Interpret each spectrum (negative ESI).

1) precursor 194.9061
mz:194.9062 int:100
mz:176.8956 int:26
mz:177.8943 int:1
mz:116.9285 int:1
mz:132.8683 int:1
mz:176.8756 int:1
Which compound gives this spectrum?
Likely inorganic or metal-containing ion. (p = 0.80). Observed at 336 s. CE 30.

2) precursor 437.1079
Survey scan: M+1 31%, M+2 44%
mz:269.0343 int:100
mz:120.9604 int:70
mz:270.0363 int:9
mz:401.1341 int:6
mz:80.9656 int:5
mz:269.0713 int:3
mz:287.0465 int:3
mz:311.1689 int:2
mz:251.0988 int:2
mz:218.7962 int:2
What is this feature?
No confident match or formula. Observed at 336 s. CE 30.

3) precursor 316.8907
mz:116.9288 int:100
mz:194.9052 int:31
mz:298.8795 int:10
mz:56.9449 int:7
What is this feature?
Likely inorganic or metal-containing ion. (p = 0.80). Observed at 336 s. CE 30.

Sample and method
Instrument: Thermo Orbitrap Exploris 120
Study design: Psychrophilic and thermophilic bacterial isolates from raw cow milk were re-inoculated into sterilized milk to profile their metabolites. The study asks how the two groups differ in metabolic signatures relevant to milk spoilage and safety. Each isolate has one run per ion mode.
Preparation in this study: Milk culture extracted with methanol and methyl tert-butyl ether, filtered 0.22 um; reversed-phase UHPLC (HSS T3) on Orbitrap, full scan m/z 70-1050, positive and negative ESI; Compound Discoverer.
Group: psychrophile
Treatment: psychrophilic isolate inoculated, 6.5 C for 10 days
Material: sterilized milk culture
Method: negative ion mode
Strain: isolate B61
Title: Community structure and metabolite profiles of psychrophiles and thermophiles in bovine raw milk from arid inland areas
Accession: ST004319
